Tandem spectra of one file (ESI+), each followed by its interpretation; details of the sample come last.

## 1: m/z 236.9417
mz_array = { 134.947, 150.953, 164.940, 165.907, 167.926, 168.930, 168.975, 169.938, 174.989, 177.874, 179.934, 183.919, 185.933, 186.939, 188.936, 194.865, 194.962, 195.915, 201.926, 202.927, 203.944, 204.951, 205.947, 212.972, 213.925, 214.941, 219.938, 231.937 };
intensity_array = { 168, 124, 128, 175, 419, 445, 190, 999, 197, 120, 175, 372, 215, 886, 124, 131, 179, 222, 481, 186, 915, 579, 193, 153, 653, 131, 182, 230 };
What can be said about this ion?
Reads as inorganic or metal-containing ion. This scan alone may not settle the call. (p = 0.78). RT 9.8 min.

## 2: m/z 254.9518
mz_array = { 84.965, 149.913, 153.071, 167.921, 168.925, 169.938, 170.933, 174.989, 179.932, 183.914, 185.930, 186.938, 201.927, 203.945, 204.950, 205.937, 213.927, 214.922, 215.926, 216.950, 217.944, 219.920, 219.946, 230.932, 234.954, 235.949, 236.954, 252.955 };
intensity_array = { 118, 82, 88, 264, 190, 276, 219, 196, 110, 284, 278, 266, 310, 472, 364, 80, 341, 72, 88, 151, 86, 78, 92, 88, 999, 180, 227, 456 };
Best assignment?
Reads as inorganic or metal-containing ion. (p = 0.80). RT 9.9 min.

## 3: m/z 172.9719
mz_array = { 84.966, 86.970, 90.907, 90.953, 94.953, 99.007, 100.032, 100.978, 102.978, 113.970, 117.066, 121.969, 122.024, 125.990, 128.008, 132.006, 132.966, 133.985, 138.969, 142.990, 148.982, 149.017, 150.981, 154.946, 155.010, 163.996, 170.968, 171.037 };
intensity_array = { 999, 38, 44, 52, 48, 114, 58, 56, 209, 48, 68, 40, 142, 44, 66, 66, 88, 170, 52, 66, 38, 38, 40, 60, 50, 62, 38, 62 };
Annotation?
Reads as inorganic or metal-containing ion. This scan alone may not settle the call. (p = 0.77). RT 10.1 min.

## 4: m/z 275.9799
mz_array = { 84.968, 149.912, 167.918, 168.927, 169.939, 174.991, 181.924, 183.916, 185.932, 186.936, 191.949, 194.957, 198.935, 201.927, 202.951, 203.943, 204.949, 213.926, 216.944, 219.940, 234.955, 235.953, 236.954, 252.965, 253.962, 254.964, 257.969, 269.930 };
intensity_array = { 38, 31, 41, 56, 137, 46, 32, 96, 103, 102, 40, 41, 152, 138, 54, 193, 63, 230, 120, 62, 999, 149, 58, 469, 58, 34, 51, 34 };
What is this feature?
Reads as inorganic or metal-containing ion. This scan alone may not settle the call. (p = 0.78). RT 9.9 min.

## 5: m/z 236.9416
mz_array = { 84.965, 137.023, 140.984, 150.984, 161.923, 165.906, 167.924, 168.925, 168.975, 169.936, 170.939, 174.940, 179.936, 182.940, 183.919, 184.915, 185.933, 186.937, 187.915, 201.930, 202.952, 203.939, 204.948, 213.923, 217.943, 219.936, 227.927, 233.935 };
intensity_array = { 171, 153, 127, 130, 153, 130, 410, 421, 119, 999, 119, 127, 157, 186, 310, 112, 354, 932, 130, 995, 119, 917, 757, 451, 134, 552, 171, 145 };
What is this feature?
Reads as inorganic or metal-containing ion. (p = 0.80). RT 9.7 min.

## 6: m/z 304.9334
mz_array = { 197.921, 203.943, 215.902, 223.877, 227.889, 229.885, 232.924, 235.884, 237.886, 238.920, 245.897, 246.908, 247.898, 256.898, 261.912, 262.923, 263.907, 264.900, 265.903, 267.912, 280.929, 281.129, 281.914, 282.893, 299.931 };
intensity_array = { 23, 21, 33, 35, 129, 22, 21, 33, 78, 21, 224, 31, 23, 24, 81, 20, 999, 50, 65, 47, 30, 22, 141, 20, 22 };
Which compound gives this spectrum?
Reads as inorganic or metal-containing ion. (p = 0.80). RT 9.8 min.

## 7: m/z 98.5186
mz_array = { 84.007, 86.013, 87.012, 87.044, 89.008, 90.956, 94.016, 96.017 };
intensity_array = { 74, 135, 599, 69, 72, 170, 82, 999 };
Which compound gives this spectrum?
Formula: undetermined. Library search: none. RT 9.8 min.

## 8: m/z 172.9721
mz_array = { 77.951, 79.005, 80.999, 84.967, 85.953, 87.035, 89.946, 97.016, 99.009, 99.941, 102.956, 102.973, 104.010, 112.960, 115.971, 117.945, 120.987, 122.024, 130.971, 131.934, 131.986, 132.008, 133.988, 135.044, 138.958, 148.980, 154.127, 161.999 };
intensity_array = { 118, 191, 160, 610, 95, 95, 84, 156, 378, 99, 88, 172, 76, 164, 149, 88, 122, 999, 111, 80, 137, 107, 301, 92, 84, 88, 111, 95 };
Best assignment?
Formula: undetermined. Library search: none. RT 9.8 min.

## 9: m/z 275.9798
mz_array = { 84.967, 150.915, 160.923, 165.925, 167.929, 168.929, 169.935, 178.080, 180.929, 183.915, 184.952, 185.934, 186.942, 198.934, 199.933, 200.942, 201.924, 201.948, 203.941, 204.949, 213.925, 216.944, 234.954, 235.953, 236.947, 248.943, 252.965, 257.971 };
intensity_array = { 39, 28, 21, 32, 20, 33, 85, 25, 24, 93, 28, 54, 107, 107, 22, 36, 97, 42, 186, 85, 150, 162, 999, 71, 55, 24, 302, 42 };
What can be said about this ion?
Reads as inorganic or metal-containing ion. (p = 0.80). RT 9.9 min.

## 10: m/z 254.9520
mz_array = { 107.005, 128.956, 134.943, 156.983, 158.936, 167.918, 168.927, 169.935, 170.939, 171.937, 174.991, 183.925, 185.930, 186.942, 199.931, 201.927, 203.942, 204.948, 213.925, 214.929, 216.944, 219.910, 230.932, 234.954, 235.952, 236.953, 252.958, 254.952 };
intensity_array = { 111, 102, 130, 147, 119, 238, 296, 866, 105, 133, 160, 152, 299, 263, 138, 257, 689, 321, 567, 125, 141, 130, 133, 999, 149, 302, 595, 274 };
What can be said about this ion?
Reads as inorganic or metal-containing ion. This scan alone may not settle the call. (p = 0.78). RT 9.9 min.

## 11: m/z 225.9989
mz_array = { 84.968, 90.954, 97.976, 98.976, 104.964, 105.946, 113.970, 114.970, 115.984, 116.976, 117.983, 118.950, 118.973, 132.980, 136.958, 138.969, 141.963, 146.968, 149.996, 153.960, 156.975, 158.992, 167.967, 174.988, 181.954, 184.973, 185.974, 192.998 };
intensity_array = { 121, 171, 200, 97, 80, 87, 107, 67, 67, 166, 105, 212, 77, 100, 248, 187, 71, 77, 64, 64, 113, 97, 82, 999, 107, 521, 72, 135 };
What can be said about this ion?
Formula candidates: C9H8NO2S2+, score 0.49. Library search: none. RT 9.8 min.

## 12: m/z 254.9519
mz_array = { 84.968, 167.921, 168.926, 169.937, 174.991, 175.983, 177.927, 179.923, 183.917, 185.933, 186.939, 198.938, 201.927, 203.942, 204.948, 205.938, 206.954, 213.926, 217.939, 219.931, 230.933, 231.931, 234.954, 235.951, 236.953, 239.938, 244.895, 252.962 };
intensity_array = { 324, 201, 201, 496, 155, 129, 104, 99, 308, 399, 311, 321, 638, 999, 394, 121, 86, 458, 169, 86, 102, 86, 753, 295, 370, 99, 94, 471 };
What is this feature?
Reads as inorganic or metal-containing ion. (p = 0.80). RT 9.9 min.

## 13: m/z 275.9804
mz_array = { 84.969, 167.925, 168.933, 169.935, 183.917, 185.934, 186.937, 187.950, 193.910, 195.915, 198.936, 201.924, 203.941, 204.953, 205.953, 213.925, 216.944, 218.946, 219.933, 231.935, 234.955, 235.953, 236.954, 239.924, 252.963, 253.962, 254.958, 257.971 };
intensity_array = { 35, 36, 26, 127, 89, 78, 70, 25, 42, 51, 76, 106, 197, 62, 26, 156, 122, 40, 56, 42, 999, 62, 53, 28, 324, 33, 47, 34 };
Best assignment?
Reads as inorganic or metal-containing ion. (p = 0.80). RT 9.8 min.

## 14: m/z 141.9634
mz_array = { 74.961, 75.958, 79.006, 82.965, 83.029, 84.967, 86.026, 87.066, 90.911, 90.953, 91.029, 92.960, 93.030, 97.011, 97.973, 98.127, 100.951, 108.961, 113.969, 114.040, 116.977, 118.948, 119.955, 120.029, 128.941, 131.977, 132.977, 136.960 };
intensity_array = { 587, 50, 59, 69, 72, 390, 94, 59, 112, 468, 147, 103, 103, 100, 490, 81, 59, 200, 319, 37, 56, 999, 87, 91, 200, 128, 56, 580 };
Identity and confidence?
Reads as inorganic or metal-containing ion. (p = 0.80). RT 9.8 min.

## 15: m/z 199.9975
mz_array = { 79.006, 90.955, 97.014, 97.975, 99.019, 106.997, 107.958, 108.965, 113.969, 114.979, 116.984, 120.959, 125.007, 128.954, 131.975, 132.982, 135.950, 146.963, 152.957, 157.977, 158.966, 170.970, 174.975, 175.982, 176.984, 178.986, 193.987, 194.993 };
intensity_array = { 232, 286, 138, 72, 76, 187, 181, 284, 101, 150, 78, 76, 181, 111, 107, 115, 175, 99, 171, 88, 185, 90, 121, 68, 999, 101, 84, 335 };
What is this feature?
Reads as inorganic or metal-containing ion. (p = 0.80). RT 10.1 min.

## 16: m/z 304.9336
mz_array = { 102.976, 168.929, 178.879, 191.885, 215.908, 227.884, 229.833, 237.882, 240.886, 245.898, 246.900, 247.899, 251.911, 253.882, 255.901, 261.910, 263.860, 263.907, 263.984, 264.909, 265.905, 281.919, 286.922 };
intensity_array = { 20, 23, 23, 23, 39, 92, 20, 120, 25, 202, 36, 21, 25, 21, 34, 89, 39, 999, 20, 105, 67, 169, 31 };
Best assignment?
Reads as inorganic or metal-containing ion. (p = 0.80). RT 9.9 min.

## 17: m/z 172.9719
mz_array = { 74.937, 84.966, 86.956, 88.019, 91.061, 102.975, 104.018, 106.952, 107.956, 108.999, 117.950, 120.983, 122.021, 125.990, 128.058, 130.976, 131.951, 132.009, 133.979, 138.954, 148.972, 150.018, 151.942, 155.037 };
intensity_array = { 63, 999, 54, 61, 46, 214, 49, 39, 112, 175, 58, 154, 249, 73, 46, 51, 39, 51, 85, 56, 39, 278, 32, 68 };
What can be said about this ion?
Reads as inorganic or metal-containing ion. This scan alone may not settle the call. (p = 0.76). RT 10.1 min.

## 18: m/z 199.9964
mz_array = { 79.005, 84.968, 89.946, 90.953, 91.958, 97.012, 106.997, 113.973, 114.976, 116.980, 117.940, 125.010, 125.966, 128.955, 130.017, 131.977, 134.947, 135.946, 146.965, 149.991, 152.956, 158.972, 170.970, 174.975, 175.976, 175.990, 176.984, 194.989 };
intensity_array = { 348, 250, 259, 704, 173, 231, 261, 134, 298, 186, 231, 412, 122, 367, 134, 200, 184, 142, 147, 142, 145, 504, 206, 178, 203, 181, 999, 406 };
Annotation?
Reads as inorganic or metal-containing ion. (p = 0.80). RT 10.1 min.

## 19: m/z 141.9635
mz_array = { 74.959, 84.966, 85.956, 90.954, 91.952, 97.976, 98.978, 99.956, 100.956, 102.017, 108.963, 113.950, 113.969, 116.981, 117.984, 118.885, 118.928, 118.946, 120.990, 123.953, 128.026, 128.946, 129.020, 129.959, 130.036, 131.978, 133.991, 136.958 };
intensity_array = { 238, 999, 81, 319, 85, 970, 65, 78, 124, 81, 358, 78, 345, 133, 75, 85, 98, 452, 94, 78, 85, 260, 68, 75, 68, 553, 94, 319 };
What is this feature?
Reads as inorganic or metal-containing ion. (p = 0.80). RT 9.8 min.

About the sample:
Acquired on: impact
Method: organic extract, LC-MS positive
Run type: blank
Study: Leishmania major ear infection Apr 2017
